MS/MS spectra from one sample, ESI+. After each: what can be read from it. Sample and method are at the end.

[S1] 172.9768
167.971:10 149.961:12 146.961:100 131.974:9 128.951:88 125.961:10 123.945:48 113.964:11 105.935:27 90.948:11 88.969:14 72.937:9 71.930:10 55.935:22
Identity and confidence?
Reads as inorganic or metal-containing ion. Estimated probability 0.80. Eluted at 1 s.

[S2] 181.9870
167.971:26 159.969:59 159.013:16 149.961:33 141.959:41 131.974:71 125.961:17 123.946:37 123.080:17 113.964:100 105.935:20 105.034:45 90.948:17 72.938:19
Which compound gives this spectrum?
Reads as inorganic or metal-containing ion. Estimated probability 0.80. Eluted at 1 s.

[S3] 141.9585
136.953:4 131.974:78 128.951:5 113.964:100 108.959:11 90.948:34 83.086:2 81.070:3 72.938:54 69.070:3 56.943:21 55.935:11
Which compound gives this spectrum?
Reads as inorganic or metal-containing ion. Estimated probability 0.80. Eluted at 1 s.

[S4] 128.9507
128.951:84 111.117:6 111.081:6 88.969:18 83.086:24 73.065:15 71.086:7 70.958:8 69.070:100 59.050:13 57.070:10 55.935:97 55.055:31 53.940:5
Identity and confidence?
Formula: undetermined. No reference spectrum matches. Eluted at 1 s.

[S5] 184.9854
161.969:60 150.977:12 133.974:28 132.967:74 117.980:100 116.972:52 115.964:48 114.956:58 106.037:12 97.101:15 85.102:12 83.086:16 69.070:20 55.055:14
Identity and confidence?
Reads as inorganic or metal-containing ion. Estimated probability 0.80. Eluted at 2 s.

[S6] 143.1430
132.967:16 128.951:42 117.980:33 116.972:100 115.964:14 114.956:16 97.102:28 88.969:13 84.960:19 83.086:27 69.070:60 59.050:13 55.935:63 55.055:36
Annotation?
Likely formula C9H18O ([M+H]+, ion C9H19O+). Much of the strong signal is not assigned to this ion. Eluted at 5 s.

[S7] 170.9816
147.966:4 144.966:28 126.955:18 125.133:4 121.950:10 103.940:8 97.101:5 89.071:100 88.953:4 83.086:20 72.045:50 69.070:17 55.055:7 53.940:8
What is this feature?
Formula: undetermined. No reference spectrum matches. Eluted at 5 s.

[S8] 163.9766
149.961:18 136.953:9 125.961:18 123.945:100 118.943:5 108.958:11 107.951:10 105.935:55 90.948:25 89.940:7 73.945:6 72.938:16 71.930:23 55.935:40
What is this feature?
Reads as inorganic or metal-containing ion. Estimated probability 0.80. Eluted at 7 s.

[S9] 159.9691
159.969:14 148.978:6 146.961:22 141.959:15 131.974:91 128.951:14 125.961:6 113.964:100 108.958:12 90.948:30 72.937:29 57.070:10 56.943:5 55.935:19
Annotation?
Reads as inorganic or metal-containing ion. Estimated probability 0.80. Eluted at 8 s.

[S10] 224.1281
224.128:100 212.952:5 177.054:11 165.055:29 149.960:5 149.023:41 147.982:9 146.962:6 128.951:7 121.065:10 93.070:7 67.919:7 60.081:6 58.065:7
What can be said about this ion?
Ion formula probably C12H18NO3+. This spectrum alone may not be enough to confirm it. Eluted at 11 s.

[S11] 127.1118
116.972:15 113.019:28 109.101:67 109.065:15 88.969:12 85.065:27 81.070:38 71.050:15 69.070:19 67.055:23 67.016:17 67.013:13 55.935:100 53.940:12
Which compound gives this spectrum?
Likely formula C8H14O ([M+H]+, ion C8H15O+). Much of the strong signal is not assigned to this ion. Eluted at 24 s.

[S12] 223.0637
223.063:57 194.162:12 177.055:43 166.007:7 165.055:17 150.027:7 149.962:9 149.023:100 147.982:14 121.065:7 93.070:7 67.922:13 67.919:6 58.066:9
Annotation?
Low-mass fragments fit 93.070 C7H9+, 58.066 C3H8N+. Formula: undetermined. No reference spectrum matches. Eluted at 30 s.

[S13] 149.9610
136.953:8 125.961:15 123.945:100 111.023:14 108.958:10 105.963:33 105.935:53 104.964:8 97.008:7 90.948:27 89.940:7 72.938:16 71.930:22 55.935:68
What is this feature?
Reads as inorganic or metal-containing ion. Estimated probability 0.80. Eluted at 34 s.

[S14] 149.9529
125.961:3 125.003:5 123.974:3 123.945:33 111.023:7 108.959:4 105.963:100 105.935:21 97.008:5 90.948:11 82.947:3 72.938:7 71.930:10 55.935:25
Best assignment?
Reads as inorganic or metal-containing ion. Estimated probability 0.80. Eluted at 42 s.

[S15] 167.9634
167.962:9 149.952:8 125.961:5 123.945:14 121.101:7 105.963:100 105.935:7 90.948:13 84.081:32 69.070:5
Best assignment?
Reads as inorganic or metal-containing ion. Estimated probability 0.80. Eluted at 42 s.

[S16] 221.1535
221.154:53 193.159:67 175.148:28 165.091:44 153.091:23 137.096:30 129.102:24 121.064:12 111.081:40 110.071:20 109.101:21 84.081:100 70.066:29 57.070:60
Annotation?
Neutral losses: CO to 193.159, CH2O2 to 175.148, C4H8 to 165.091, C5H8 to 153.091. Low-mass fragments fit 111.081 C7H11O+, 109.101 C8H13+, 84.081 C5H10N+, 70.066 C4H8N+, 57.070 C4H9+. Formula: undetermined. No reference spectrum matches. Eluted at 42 s.

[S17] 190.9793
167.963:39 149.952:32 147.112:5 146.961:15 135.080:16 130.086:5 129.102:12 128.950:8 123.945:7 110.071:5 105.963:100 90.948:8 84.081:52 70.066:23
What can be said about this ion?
Reads as inorganic or metal-containing ion. Estimated probability 0.80. Eluted at 43 s.

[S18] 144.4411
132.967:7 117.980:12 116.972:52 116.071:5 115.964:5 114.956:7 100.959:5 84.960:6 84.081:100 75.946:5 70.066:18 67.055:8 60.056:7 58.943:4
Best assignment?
Formula: undetermined. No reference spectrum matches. Eluted at 43 s.

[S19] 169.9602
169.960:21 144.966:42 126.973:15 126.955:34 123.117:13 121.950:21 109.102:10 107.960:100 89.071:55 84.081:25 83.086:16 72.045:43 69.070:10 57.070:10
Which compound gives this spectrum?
Neutral losses: HNCO to 126.955. Formula: undetermined. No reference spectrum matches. Eluted at 43 s.

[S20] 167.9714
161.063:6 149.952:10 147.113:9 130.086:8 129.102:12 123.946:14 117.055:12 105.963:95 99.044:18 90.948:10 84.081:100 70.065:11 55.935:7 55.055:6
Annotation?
Formula: undetermined. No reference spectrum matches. Eluted at 43 s.

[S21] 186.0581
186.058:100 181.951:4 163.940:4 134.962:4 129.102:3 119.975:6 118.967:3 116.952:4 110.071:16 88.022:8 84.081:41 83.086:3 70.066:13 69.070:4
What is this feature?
Low-mass fragments fit 110.071 C5H8N3+, 84.081 C5H10N+, 83.086 C6H11+, 70.066 C4H8N+, 69.070 C5H9+. Formula: undetermined. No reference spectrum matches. Eluted at 43 s.

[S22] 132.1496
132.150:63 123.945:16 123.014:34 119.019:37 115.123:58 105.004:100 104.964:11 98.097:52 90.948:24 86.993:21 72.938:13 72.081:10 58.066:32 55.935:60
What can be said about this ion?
Composition C6H18N3+; not identified further. Much of the strong signal is not assigned to this ion. Eluted at 44 s.

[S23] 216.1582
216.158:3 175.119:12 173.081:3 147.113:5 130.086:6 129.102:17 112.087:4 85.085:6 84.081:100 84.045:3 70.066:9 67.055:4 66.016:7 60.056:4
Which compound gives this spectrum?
Low-mass fragments fit 130.086 C6H12NO2+, 84.081 C5H10N+, 70.066 C4H8N+. Formula: undetermined. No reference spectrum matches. Eluted at 44 s.

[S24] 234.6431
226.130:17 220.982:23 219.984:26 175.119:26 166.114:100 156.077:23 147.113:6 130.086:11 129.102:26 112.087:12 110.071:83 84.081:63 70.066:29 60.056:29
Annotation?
Formula: undetermined. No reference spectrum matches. Eluted at 44 s.

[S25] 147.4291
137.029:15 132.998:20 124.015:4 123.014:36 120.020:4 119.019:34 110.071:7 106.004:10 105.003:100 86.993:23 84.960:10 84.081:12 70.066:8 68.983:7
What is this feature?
Formula: undetermined. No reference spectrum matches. Eluted at 44 s.

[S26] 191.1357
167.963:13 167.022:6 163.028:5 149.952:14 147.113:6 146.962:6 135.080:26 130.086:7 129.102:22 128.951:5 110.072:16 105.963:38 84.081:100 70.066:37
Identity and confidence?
Formula: undetermined. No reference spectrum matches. Eluted at 44 s.

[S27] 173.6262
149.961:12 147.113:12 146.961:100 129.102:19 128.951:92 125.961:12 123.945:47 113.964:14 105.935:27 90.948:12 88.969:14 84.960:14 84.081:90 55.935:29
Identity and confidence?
Reads as inorganic or metal-containing ion. Estimated probability 0.80. Eluted at 44 s.

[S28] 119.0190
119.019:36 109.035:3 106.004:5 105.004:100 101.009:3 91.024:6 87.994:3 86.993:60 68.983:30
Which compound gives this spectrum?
Likely magnesium adduct ion: MgC2H7O4+. Estimated probability 0.97. Eluted at 45 s.

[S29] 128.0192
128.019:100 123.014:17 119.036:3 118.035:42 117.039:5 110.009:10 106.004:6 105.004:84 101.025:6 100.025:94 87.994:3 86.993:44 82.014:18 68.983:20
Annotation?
Likely magnesium adduct ion: MgC3H6NO3+. Estimated probability 0.73. Eluted at 45 s.

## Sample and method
Sample origin: Pavona decussata
Mass spectrometer: ThermoTM Q-ExactiveTM mass spectrometer
Preparation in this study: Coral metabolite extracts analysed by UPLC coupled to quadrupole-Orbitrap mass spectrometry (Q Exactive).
Run details: material: coral
Study: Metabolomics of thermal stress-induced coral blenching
